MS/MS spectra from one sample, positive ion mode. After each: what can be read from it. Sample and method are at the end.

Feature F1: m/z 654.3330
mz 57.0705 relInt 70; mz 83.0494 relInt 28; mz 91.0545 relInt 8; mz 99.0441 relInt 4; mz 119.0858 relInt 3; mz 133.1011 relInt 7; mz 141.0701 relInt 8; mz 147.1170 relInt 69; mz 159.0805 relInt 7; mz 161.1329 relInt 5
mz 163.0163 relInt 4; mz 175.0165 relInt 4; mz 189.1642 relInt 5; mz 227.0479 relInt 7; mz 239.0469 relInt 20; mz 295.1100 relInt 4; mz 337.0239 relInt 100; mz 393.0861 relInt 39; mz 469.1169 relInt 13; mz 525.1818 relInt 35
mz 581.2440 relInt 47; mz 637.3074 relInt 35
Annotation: C33H54NO8P2+; most likely C33H50O8P2 as [M+NH4]+. No structure assigned. (p = 0.70). RT 11.9 min.
Structure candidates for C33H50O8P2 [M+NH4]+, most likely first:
- 51% CC(C)(C)c1ccc(OP2(=O)OCC3(CO2)COP(=O)(Oc2ccc(C(C)(C)C)cc2C(C)(C)C)OC3)c(C(C)(C)C)c1
- 49% none of these
Fragment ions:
- 57.0705 C4H9+
- 83.0494 C5H7O+
- 91.0545 C7H7+
- 99.0441 C5H7O2+
- 133.1011 C10H13+
- 141.0701 C11H9+
- 147.1170 C11H15+
- 159.0805 C11H11O+
- 161.1329 C12H17+
- 163.0163 C5H8O4P+
- 175.0165 C6H8O4P+
- 189.1642 C14H21+
- 227.0479 C10H12O4P+
- 239.0469 C11H12O4P+
- 295.1100 C15H20O4P+
- 337.0239 C11H15O8P2+
- 393.0861 C15H23O8P2+
- 469.1169 C21H27O8P2+
- 525.1818 C25H35O8P2+
- 581.2440 C29H43O8P2+ (C4H11N lost)
- 637.3074 C33H51O8P2+ (NH3 lost)

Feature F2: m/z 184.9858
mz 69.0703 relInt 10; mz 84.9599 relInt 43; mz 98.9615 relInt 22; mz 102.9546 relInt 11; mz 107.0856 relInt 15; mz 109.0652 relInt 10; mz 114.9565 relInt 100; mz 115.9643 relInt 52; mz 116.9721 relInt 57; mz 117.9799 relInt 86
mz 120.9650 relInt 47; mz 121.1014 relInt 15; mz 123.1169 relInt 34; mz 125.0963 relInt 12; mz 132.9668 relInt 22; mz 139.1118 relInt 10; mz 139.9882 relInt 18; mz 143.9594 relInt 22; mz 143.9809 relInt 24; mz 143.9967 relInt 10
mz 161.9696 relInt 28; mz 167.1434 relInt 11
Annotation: Reads as inorganic or metal-containing ion. (p = 0.80). RT 10.6 min.

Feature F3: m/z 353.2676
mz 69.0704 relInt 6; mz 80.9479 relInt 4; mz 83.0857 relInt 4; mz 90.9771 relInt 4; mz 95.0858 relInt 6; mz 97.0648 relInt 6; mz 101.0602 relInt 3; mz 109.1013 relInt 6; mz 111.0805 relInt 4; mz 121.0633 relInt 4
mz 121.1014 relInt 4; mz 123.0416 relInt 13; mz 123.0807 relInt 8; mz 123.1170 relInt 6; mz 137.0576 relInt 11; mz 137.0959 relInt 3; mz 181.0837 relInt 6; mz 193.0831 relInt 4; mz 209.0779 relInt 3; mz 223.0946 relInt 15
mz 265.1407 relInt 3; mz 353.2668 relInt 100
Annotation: Tentative composition C19H38NaO4+. This ion alone may not settle the call. (p = 0.52). RT 11.4 min.
Fragment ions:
- 69.0704 C5H9+
- 83.0857 C6H11+
- 95.0858 C7H11+
- 97.0648 C6H9O+
- 101.0602 C5H9O2+
- 109.1013 C8H13+
- 111.0805 C7H11O+
- 121.0633 C6H10NaO+
- 121.1014 C9H13+
- 123.0416 C5H8NaO2+
- 123.0807 C8H11O+
- 123.1170 C9H15+
- 137.0576 C6H10NaO2+
- 137.0959 C9H13O+
- 181.0837 C8H14NaO3+
- 353.2668 precursor

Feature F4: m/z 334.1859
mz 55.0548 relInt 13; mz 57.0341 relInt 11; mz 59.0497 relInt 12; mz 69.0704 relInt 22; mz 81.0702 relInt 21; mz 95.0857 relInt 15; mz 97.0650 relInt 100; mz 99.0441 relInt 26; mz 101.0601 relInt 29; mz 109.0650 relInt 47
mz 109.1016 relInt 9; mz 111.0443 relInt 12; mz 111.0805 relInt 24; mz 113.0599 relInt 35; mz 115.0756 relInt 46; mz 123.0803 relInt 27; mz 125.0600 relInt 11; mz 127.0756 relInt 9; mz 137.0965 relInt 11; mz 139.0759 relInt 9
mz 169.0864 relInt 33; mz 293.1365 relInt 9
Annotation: C15H28NO7+; most likely C15H24O7 as [M+NH4]+. No structure assigned. (p = 0.89). RT 10.6 min.
Fragment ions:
- 55.0548 C4H7+
- 57.0341 C3H5O+
- 59.0497 C3H7O+
- 69.0704 C5H9+
- 81.0702 C6H9+
- 95.0857 C7H11+
- 97.0650 C6H9O+
- 99.0441 C5H7O2+
- 101.0601 C5H9O2+
- 109.0650 C7H9O+
- 109.1016 C8H13+
- 111.0443 C6H7O2+
- 111.0805 C7H11O+
- 113.0599 C6H9O2+
- 115.0756 C6H11O2+
- 123.0803 C8H11O+
- 125.0600 C7H9O2+
- 127.0756 C7H11O2+
- 137.0965 C9H13O+
- 139.0759 C8H11O2+
- 169.0864 C9H13O3+

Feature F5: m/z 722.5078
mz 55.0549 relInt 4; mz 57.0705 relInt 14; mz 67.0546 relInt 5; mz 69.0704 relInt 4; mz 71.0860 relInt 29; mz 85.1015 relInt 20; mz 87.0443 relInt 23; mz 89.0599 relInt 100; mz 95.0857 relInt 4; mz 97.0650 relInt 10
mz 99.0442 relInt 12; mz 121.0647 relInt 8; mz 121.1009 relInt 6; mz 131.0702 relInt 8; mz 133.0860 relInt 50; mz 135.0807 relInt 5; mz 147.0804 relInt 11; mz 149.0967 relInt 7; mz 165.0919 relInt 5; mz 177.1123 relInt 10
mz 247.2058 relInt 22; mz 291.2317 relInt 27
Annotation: [M+NH4]+ of C37H68O12; a weak lead is CCCCCCCCCc1ccc(OCCOCCOCCOCCOCCOCCOCCOCCOCCOCCOCCO)cc1 or something close to it. (p = 0.52). RT 11.3 min.
Structure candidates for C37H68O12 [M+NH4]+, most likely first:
- 37% CCCCCCCCCc1ccc(OCCOCCOCCOCCOCCOCCOCCOCCOCCOCCOCCO)cc1
- 11% CCCCCCC(C)(C)c1ccc(OCCOCCOCCOCCOCCOCCOCCOCCOCCOCCOCCO)cc1
- 6% CCC(C)CCC(CC)c1ccc(OCCOCCOCCOCCOCCOCCOCCOCCOCCOCCOCCO)cc1
- 46% none of these
Fragment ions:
- 55.0549 C4H7+
- 57.0705 C4H9+
- 67.0546 C5H7+
- 71.0860 C5H11+
- 85.1015 C6H13+
- 87.0443 C4H7O2+
- 89.0599 C4H9O2+
- 95.0857 C7H11+
- 97.0650 C6H9O+
- 99.0442 C5H7O2+
- 121.0647 C8H9O+
- 121.1009 C9H13+
- 131.0702 C6H11O3+
- 133.0860 C6H13O3+
- 135.0807 C9H11O+
- 147.0804 C10H11O+
- 149.0967 C10H13O+
- 165.0919 C10H13O2+
- 177.1123 C8H17O4+
- 247.2058 C17H27O+
- 291.2317 C19H31O2+

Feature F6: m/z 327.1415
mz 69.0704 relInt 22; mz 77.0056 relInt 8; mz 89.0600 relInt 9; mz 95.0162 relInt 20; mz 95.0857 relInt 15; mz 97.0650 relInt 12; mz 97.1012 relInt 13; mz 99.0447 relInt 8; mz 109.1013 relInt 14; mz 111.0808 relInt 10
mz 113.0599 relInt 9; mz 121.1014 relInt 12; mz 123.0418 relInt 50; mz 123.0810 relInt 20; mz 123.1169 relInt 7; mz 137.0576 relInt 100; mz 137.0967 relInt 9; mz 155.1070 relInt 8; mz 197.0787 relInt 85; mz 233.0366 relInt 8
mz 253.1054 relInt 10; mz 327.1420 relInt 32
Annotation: C14H24NaO7+; most likely C14H24O7 as [M+Na]+. No structure assigned. (p = 0.75). RT 11.0 min.
Fragment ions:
- 69.0704 C5H9+
- 89.0600 C4H9O2+
- 95.0857 C7H11+
- 97.0650 C6H9O+
- 97.1012 C7H13+
- 99.0447 C5H7O2+
- 109.1013 C8H13+
- 111.0808 C7H11O+
- 113.0599 C6H9O2+
- 121.1014 C9H13+
- 123.0418 C5H8NaO2+
- 123.0810 C8H11O+
- 123.1169 C9H15+
- 137.0576 C6H10NaO2+
- 137.0967 C9H13O+
- 155.1070 C9H15O2+
- 197.0787 C8H14NaO4+
- 253.1054 C11H18NaO5+ (C3H6O2 lost)
- 327.1420 precursor

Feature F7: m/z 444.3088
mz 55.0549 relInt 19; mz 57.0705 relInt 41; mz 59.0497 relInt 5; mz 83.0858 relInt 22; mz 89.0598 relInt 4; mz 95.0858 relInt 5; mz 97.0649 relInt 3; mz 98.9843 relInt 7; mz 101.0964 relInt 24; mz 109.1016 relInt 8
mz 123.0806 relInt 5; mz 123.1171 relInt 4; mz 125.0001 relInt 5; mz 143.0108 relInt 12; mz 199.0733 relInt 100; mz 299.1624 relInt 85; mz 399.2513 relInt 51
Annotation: C20H47NO7P+; most likely C20H43O7P as [M+NH4]+. No structure assigned. (p = 0.81). RT 11.2 min.
Structure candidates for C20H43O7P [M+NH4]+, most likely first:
- 10% CCCCCCOCCOP(=O)(OCCOCCCC)OCCOCCCC (in silico)
- 90% none of these
Fragment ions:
- 55.0549 C4H7+
- 57.0705 C4H9+
- 59.0497 C3H7O+
- 83.0858 C6H11+
- 95.0858 C7H11+
- 98.9843 H4O4P+
- 101.0964 C6H13O+
- 109.1016 C8H13+
- 123.0806 C8H11O+
- 125.0001 C2H6O4P+
- 143.0108 C2H8O5P+
- 199.0733 C6H16O5P+
- 299.1624 C12H28O6P+
- 399.2513 C18H40O7P+ (C2H7N lost)

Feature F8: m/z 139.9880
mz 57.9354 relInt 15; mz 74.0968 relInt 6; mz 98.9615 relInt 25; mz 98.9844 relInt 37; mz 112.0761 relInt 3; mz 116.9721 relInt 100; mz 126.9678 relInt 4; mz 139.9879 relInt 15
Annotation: Reads as inorganic or metal-containing ion. (p = 0.80). RT 10.9 min.

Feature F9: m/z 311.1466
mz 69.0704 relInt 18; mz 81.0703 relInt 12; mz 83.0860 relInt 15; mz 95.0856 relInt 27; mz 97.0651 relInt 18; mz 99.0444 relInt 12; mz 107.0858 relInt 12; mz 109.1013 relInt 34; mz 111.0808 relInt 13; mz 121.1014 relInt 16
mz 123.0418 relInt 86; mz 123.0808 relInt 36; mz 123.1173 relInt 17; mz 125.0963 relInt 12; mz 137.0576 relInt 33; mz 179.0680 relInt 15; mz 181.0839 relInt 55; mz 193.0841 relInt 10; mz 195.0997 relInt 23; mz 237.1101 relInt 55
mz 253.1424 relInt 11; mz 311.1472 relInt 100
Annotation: C14H24NaO6+; most likely C14H24O6 as [M+Na]+. No structure assigned. A better scan would help confirm this. (p = 0.81). RT 11.0 min.
Fragment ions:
- 69.0704 C5H9+
- 81.0703 C6H9+
- 83.0860 C6H11+
- 95.0856 C7H11+
- 97.0651 C6H9O+
- 99.0444 C5H7O2+
- 107.0858 C8H11+
- 109.1013 C8H13+
- 111.0808 C7H11O+
- 121.1014 C9H13+
- 123.0418 C5H8NaO2+
- 123.0808 C8H11O+
- 123.1173 C9H15+
- 125.0963 C8H13O+
- 137.0576 C6H10NaO2+
- 179.0680 C8H12NaO3+
- 181.0839 C8H14NaO3+
- 193.0841 C9H14NaO3+
- 195.0997 C9H16NaO3+
- 237.1101 C11H18NaO4+ (C3H6O2 lost)
- 253.1424 C12H22NaO4+ (C2H2O2 lost)
- 311.1472 precursor

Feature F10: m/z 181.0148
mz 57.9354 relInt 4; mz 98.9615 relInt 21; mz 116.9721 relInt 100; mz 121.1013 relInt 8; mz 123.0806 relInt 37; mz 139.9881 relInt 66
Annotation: Reads as inorganic or metal-containing ion. (p = 0.80). RT 11.1 min.

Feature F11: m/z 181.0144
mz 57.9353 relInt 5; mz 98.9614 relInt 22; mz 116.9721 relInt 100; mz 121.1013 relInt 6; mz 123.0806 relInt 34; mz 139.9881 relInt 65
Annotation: Reads as inorganic or metal-containing ion. (p = 0.80). RT 10.7 min.

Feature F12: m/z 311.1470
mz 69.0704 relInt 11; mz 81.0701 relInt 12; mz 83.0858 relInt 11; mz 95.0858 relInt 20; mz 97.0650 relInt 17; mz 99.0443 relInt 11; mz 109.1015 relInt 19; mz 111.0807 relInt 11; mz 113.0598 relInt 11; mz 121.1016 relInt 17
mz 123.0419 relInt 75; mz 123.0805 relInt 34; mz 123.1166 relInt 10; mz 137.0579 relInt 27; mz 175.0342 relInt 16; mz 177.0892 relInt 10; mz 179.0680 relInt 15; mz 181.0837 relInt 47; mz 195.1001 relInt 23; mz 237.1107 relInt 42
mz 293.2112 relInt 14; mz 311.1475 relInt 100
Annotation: C14H24NaO6+; most likely C14H24O6 as [M+Na]+. No structure assigned. (p = 0.80). RT 10.6 min.
Fragment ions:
- 69.0704 C5H9+
- 81.0701 C6H9+
- 83.0858 C6H11+
- 95.0858 C7H11+
- 97.0650 C6H9O+
- 99.0443 C5H7O2+
- 109.1015 C8H13+
- 111.0807 C7H11O+
- 113.0598 C6H9O2+
- 121.1016 C9H13+
- 123.0419 C5H8NaO2+
- 123.0805 C8H11O+
- 123.1166 C9H15+
- 137.0579 C6H10NaO2+
- 177.0892 C9H14NaO2+
- 179.0680 C8H12NaO3+
- 181.0837 C8H14NaO3+
- 195.1001 C9H16NaO3+
- 237.1107 C11H18NaO4+ (C3H6O2 lost)
- 311.1475 precursor

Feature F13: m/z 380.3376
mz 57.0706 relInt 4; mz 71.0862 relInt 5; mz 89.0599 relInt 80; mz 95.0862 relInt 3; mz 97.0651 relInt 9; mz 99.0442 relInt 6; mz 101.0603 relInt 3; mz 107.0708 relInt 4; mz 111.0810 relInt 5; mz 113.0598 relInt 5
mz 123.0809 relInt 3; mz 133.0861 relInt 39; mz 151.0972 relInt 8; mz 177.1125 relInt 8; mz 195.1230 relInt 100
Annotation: [M+NH4]+ of C20H42O5; a weak lead is 3,6,9,12-Tetraoxatetracosan-1-ol, CCCCCCCCCCCCOCCOCCOCCOCCO or something close to it. (p = 0.67). RT 11.5 min.
Structure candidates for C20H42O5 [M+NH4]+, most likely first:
- 67% 3,6,9,12-Tetraoxatetracosan-1-ol, CCCCCCCCCCCCOCCOCCOCCOCCO
- 9% 2-[2-[2-(2-dodecan-2-yloxyethoxy)ethoxy]ethoxy]ethanol, CCCCCCCCCCC(C)OCCOCCOCCOCCO
- 6% 2-[2-[2-(2-dodecan-3-yloxyethoxy)ethoxy]ethoxy]ethanol, CCCCCCCCCC(CC)OCCOCCOCCOCCO
- 18% none of these
Fragment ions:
- 57.0706 C4H9+
- 71.0862 C5H11+
- 97.0651 C6H9O+
- 99.0442 C5H7O2+
- 107.0708 C4H11O3+
- 111.0810 C7H11O+
- 113.0598 C6H9O2+
- 151.0972 C6H15O4+
- 195.1230 C8H19O5+

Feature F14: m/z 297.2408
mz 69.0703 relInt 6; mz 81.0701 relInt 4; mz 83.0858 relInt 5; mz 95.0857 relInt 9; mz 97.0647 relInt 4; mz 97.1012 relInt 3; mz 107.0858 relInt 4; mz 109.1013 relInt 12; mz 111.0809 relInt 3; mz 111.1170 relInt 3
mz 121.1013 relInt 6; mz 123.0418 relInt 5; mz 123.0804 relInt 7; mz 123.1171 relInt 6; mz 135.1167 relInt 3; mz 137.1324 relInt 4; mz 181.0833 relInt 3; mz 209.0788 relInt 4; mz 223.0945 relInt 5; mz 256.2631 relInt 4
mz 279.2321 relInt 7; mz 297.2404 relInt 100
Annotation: [M+Na]+ of C16H34O3; a weak lead is 2-(2-dodecoxyethoxy)ethanol, CCCCCCCCCCCCOCCOCCO or something close to it. This ion alone may not settle the call. (p = 0.70). RT 11.6 min.
Fragment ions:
- 69.0703 C5H9+
- 81.0701 C6H9+
- 83.0858 C6H11+
- 95.0857 C7H11+
- 97.0647 C6H9O+
- 97.1012 C7H13+
- 107.0858 C8H11+
- 109.1013 C8H13+
- 111.0809 C7H11O+
- 111.1170 C8H15+
- 121.1013 C9H13+
- 123.1171 C9H15+
- 135.1167 C10H15+
- 137.1324 C10H17+
- 297.2404 precursor

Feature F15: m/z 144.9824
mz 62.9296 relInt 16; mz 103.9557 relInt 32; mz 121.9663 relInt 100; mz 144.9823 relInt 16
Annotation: Reads as inorganic or metal-containing ion. (p = 0.80). RT 11.5 min.

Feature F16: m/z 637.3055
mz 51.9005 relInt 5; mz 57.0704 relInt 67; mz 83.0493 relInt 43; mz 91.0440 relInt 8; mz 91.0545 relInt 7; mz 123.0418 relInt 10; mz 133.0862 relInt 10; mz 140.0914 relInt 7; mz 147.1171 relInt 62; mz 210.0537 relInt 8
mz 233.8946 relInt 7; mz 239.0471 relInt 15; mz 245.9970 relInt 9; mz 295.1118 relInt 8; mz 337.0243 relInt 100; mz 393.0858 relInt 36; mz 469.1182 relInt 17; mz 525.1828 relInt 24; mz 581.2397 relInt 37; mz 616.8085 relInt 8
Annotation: Tentative composition C33H51O8P2+. (p = 0.66). RT 11.9 min.
Fragment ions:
- 57.0704 C4H9+
- 83.0493 C5H7O+
- 91.0545 C7H7+
- 147.1171 C11H15+
- 239.0471 C11H12O4P+
- 295.1118 C22H15O+
- 337.0243 C11H15O8P2+
- 393.0858 C15H23O8P2+
- 469.1182 C21H27O8P2+
- 525.1828 C25H35O8P2+

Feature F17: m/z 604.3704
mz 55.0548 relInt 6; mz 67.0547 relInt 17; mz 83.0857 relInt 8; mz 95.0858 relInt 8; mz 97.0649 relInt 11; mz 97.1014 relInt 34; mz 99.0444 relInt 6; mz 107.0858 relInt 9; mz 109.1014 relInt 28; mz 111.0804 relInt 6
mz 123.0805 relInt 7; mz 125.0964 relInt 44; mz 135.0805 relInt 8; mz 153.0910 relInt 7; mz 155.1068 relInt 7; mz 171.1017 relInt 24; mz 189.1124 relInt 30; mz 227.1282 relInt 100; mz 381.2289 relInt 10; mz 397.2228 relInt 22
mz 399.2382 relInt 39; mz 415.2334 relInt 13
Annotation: Tentative composition C30H54NO11+. RT 10.8 min.
Fragment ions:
- 55.0548 C4H7+
- 67.0547 C5H7+
- 83.0857 C6H11+
- 95.0858 C7H11+
- 97.0649 C6H9O+
- 97.1014 C7H13+
- 99.0444 C5H7O2+
- 107.0858 C8H11+
- 109.1014 C8H13+
- 111.0804 C7H11O+
- 123.0805 C8H11O+
- 125.0964 C8H13O+
- 135.0805 C9H11O+
- 153.0910 C9H13O2+
- 155.1068 C9H15O2+
- 171.1017 C9H15O3+
- 189.1124 C9H17O4+
- 227.1282 C12H19O4+
- 381.2289 C21H33O6+
- 397.2228 C21H33O7+
- 399.2382 C21H35O7+
- 415.2334 C21H35O8+

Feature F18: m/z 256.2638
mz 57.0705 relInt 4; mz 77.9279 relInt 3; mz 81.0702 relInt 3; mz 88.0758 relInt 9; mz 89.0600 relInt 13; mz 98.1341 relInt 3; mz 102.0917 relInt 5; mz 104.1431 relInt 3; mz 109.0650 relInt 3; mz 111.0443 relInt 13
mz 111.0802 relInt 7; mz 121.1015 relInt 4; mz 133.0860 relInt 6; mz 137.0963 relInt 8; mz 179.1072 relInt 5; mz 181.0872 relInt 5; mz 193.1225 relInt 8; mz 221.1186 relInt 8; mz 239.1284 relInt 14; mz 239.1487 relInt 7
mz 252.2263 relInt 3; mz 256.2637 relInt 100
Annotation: The ion is C16H34NO+. A better scan would help confirm this. RT 11.9 min.

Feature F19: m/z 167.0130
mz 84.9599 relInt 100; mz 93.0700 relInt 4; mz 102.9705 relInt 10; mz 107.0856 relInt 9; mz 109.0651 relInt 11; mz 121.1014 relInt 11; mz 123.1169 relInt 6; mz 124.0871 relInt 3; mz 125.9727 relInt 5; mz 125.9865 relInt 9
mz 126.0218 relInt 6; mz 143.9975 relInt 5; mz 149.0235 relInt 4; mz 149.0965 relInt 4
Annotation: Probably not a sample metabolite as such: calcium adduct ion, CaC5H7N2O2+. (p = 0.54). RT 10.9 min.

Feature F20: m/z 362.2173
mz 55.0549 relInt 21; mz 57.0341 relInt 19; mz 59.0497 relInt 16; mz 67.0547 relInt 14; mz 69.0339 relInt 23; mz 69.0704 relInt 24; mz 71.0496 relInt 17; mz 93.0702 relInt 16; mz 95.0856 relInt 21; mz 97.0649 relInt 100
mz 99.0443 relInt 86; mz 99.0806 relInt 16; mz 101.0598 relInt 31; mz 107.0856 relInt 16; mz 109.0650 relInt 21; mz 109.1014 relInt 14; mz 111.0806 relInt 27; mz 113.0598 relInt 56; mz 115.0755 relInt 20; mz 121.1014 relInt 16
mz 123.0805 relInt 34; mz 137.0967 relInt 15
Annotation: C17H32NO7+; most likely C17H28O7 as [M+NH4]+. No structure assigned. (p = 0.86). RT 10.7 min.
Fragment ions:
- 55.0549 C4H7+
- 57.0341 C3H5O+
- 59.0497 C3H7O+
- 67.0547 C5H7+
- 69.0339 C4H5O+
- 69.0704 C5H9+
- 71.0496 C4H7O+
- 93.0702 C7H9+
- 95.0856 C7H11+
- 97.0649 C6H9O+
- 99.0443 C5H7O2+
- 99.0806 C6H11O+
- 101.0598 C5H9O2+
- 107.0856 C8H11+
- 109.0650 C7H9O+
- 109.1014 C8H13+
- 111.0806 C7H11O+
- 113.0598 C6H9O2+
- 115.0755 C6H11O2+
- 121.1014 C9H13+
- 123.0805 C8H11O+
- 137.0967 C9H13O+

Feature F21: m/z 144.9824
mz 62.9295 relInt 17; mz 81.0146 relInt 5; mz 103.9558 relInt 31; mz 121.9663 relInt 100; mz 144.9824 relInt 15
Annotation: Reads as inorganic or metal-containing ion. (p = 0.80). RT 11.1 min.

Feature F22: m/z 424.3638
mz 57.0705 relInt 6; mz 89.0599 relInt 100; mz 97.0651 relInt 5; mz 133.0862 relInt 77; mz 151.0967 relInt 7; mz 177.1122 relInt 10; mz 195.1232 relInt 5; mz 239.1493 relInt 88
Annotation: [M+NH4]+ of C22H46O6; probably Laureth-5, CCCCCCCCCCCCOCCOCCOCCOCCOCCO or a near isomer. (p = 0.77). RT 11.5 min.
Structure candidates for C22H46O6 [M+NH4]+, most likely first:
- 48% Laureth-5, CCCCCCCCCCCCOCCOCCOCCOCCOCCO
- 17% CCCCCCCCCCC(C)OCCOCCOCCOCCOCCO
- 9% CCCCCCCCCC(CC)OCCOCCOCCOCCOCCO
- 4% CCCCCCCC(CCCC)OCCOCCOCCOCCOCCO
- 22% none of these
Fragment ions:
- 57.0705 C4H9+
- 97.0651 C6H9O+
- 151.0967 C6H15O4+
- 195.1232 C8H19O5+
- 239.1493 C10H23O6+

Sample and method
Species: Mus musculus
Mass spectrometer: Q Exactive
Preparation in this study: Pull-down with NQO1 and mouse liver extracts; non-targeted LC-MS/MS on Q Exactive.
Sample metadata: material: liver extract
Title: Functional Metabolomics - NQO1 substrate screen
